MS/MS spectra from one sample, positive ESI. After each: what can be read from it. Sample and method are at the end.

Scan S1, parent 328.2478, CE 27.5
x=55.055, i=182, id=C4H7+
x=67.055, i=51, id=C5H7+
x=69.071, i=55, id=C5H9+
x=79.055, i=100, id=C6H7+
x=81.070, i=69, id=C6H9+
x=83.086, i=131, id=C6H11+
x=91.055, i=43, id=C7H7+
x=97.102, i=258, id=C7H13+
x=98.985, i=1000
x=105.070, i=46, id=C8H9+
x=107.086, i=320, id=C8H11+
x=125.096, i=207, id=C8H13O+
x=174.992, i=69
x=189.112, i=338, id=C9H17O4+
x=275.200, i=222, id=C18H27O2+
Assignment: Ion formula C18H34NO4+; adduct and structure open. Confidence 0.93.

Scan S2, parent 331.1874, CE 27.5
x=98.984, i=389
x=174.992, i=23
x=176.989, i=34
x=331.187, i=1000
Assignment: Ion formula probably C18H28NaO4+. Confidence 0.78.

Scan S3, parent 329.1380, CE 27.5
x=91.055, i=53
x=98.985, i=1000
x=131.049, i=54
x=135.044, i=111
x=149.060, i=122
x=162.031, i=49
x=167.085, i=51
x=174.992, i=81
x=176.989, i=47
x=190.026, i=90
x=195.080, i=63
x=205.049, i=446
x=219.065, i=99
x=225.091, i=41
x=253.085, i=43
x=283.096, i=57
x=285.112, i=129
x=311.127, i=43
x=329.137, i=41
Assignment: Ion formula probably C19H21O5+. Much of the strong signal is not assigned to this ion.

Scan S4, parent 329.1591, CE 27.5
x=69.034, i=64, id=C4H5O+
x=79.055, i=85, id=C6H7+
x=81.070, i=107, id=C6H9+
x=85.029, i=109, id=C4H5O2+
x=91.055, i=62, id=C7H7+
x=93.070, i=262, id=C7H9+
x=95.086, i=65, id=C7H11+
x=98.985, i=1000
x=105.070, i=66, id=C8H9+
x=107.086, i=42, id=C8H11+
x=121.101, i=617, id=C9H13+
x=123.117, i=68, id=C9H15+
x=125.060, i=40, id=C7H9O2+
x=139.112, i=65, id=C9H15O+
x=149.096, i=75, id=C10H13O+
x=167.107, i=79, id=C10H15O2+
x=174.992, i=88
x=176.989, i=41
Assignment: Ion formula probably C16H25O7+. Confidence 0.83.

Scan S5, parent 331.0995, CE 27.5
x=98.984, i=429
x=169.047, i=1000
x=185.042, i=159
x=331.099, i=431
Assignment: Losses from the precursor: C6H10O4 to 185.042, C6H10O5 to 169.047. Tentative formulas, best first: C12H20NaO9+ (score 0.75, explains 84%). If right, neutral C12H20O9, [M+Na]+. If C12H20NaO9+: fragment formulas: 185.042 C6H10NaO5+, 169.047 C6H10NaO4+.

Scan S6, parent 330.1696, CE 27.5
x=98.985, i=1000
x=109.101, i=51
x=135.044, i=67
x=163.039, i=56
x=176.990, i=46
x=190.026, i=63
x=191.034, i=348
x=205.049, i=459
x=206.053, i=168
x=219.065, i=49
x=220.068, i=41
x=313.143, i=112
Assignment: Ion formula probably C19H24NO4+. Much of the strong signal is not assigned to this ion.

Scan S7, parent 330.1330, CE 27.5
x=98.984, i=389
x=105.034, i=96, id=C7H5O+
x=106.065, i=528, id=C7H8N+
x=133.028, i=1000, id=C8H5O2+
x=134.060, i=158, id=C8H8NO+
x=137.059, i=48, id=C8H9O2+
x=165.055, i=239, id=C9H9O3+
x=166.086, i=327, id=C9H12NO2+
x=192.080, i=49, id=C14H10N+
x=238.086, i=55, id=C15H12NO2+
x=270.112, i=57, id=C16H16NO3+
Assignment: Likely formula C18H19NO5 ([M+H]+, ion C18H20NO5+). Confidence 0.81.

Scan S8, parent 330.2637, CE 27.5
x=55.055, i=131, id=C4H7+
x=57.071, i=139, id=C4H9+
x=58.066, i=117
x=67.055, i=118, id=C5H7+
x=69.071, i=45, id=C5H9+
x=70.066, i=47
x=71.086, i=170, id=C5H11+
x=72.081, i=374
x=79.055, i=67, id=C6H7+
x=81.071, i=129, id=C6H9+
x=83.086, i=89, id=C6H11+
x=87.045, i=139, id=C4H7O2+
x=88.076, i=93
x=93.070, i=55, id=C7H9+
x=95.086, i=58, id=C7H11+
x=97.102, i=118, id=C7H13+
x=98.985, i=1000
x=99.081, i=59, id=C6H11O+
x=101.060, i=226, id=C5H9O2+
x=107.086, i=47, id=C8H11+
x=109.101, i=53, id=C8H13+
x=125.096, i=125, id=C8H13O+
x=156.175, i=249, id=C10H22N+
x=165.054, i=45
x=170.190, i=92, id=C11H24N+
x=176.989, i=53
x=189.112, i=193, id=C9H17O4+
x=191.032, i=44
x=205.049, i=50
x=206.053, i=53
x=256.264, i=81, id=C16H34NO+
x=268.300, i=478
x=277.215, i=140, id=C18H29O2+
Assignment: Ion formula C18H36NO4+; adduct and structure open. Confidence 0.99.

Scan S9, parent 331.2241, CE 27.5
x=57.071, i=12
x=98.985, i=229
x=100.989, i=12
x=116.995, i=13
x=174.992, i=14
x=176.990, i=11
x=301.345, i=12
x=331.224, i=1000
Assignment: Fragments with one fitting formula: 57.071 C4H9+. Tentative formulas, best first: C19H32NaO3+ (score 0.28, explains 56%).

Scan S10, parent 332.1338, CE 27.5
x=56.966, i=128
x=69.034, i=69, id=C4H5O+
x=85.029, i=101, id=C4H5O2+
x=97.029, i=44, id=C5H5O2+
x=98.976, i=221
x=98.984, i=47
x=106.065, i=51, id=C7H8N+
x=108.081, i=1000, id=C7H10N+
x=116.986, i=82
x=123.068, i=57
x=124.076, i=182, id=C7H10NO+
x=127.006, i=41
x=134.060, i=144, id=C8H8NO+
x=136.076, i=141, id=C8H10NO+
x=152.070, i=710, id=C8H10NO2+
x=158.996, i=71
x=170.081, i=110, id=C8H12NO3+
x=170.996, i=73
x=177.007, i=50
x=189.007, i=127
x=213.007, i=84
x=219.018, i=54
x=237.027, i=66
x=314.123, i=398, id=C14H20NO7+
x=332.133, i=586, id=precursor
Assignment: Tentatively Pyridoxine + O-Hex, Cc1ncc(COC2OC(CO)C(O)C(O)C2O)c(CO)c1O or a related isomer (C14H21NO8, [M+H]+). Confidence 0.65.
Candidates for C14H21NO8 [M+H]+, with the chance of each: 0.23 Pyridoxine + O-Hex, Cc1ncc(COC2OC(CO)C(O)C(O)C2O)c(CO)c1O; 0.06 Cc1ncc(COCC2OC(O)C(O)C(O)C2O)c(CO)c1O; 0.04 Cc1ncc(COC2(CO)OC(CO)C(O)C2O)c(CO)c1O; 0.67 other

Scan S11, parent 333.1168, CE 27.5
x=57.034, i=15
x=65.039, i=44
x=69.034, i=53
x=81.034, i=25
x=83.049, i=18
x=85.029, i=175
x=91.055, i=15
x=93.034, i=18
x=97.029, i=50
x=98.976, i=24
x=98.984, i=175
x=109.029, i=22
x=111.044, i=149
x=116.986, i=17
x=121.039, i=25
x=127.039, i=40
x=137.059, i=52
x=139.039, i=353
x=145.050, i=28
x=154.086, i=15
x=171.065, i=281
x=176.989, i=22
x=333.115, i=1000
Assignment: Losses from the precursor: C6H10O5 to 171.065. Fragments with one fitting formula: 127.039 C6H7O3+, 111.044 C6H7O2+, 109.029 C6H5O2+, 97.029 C5H5O2+, 93.034 C6H5O+, 85.029 C4H5O2+, 83.049 C5H7O+, 81.034 C5H5O+, 69.034 C4H5O+, 65.039 C5H5+.

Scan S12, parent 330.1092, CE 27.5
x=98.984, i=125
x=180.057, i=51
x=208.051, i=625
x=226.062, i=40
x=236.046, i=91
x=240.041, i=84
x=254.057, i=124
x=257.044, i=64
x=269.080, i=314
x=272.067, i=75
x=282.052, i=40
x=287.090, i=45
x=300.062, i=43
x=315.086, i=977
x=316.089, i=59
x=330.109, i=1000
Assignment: Tentative formulas, best first: C16H16N3O5+ (score 0.10, explains 91%).

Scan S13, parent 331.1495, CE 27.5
x=79.055, i=187, id=C6H7+
x=85.029, i=51, id=C4H5O2+
x=98.985, i=1000
x=106.065, i=166, id=C7H8N+
x=107.049, i=136, id=C7H7O+
x=116.050, i=83, id=C8H6N+
x=134.060, i=207, id=C8H8NO+
x=135.044, i=70, id=C8H7O2+
x=152.070, i=780, id=C8H10NO2+
x=174.992, i=43
x=176.989, i=63
x=296.112, i=58
x=314.123, i=130, id=C14H20NO7+
Assignment: Likely formula C14H19NO7 ([M+NH4]+, ion C14H23N2O7+). Confidence 0.84.
Candidates for C14H19NO7 [M+NH4]+, with the chance of each: 0.16 Menisdaurin, N#CC=C1C=CC(O)CC1OC1OC(CO)C(O)C(O)C1O; 0.05 OCC1OC(OC2CC3C=CC4=C2C(N4)O3)C(O)C(O)C1O; 0.79 other

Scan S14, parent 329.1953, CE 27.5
x=55.055, i=49, id=C4H7+
x=67.055, i=87, id=C5H7+
x=69.034, i=613, id=C4H5O+
x=69.071, i=41, id=C5H9+
x=81.070, i=180, id=C6H9+
x=93.070, i=52, id=C7H9+
x=95.086, i=234, id=C7H11+
x=97.029, i=879, id=C5H5O2+
x=98.985, i=241
x=105.070, i=49, id=C8H9+
x=115.039, i=1000, id=C5H7O3+
x=119.086, i=85, id=C9H11+
x=133.101, i=63, id=C10H13+
x=161.132, i=184, id=C12H17+
x=179.143, i=151, id=C12H19O+
x=197.154, i=49, id=C12H21O2+
x=311.185, i=192, id=C17H27O5+
x=329.195, i=64, id=precursor
Assignment: Ion formula probably C17H29O6+. The call may need more than this one scan. Confidence 0.58.

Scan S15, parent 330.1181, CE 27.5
x=79.055, i=83, id=C6H7+
x=85.029, i=79, id=C4H5O2+
x=94.065, i=51, id=C6H8N+
x=95.050, i=70, id=C6H7O+
x=98.985, i=548
x=105.034, i=356, id=C7H5O+
x=122.060, i=428, id=C7H8NO+
x=123.044, i=101, id=C7H7O2+
x=133.028, i=127, id=C8H5O2+
x=151.039, i=43, id=C8H7O3+
x=168.065, i=1000, id=C8H10NO3+
x=210.076, i=51, id=C10H12NO4+
x=312.107, i=90, id=C14H18NO7+
x=330.118, i=272, id=precursor
Assignment: Likely formula C14H19NO8 ([M+H]+, ion C14H20NO8+). Confidence 0.84.
Candidates for C14H19NO8 [M+H]+, with the chance of each: 0.22 Lithospermoside, N#CC=C1C=CC(O)C(O)C1OC1OC(CO)C(O)C(O)C1O; 0.78 other

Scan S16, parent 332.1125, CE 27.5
x=98.985, i=75
x=106.065, i=116, id=C7H8N+
x=121.029, i=88, id=C7H5O2+
x=134.060, i=152, id=C8H8NO+
x=149.023, i=1000, id=C8H5O3+
x=152.071, i=196, id=C8H10NO2+
x=153.055, i=131, id=C8H9O3+
x=181.049, i=419, id=C9H9O4+
x=332.112, i=63, id=precursor
Assignment: Ion formula probably C17H18NO6+. Confidence 0.81.

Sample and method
Source given for the study: Clematis chinensis
MS platform: Q Exactive
Dataset: Reference metabolome of Clematis chinensis, several tissues, redundant spectra removed
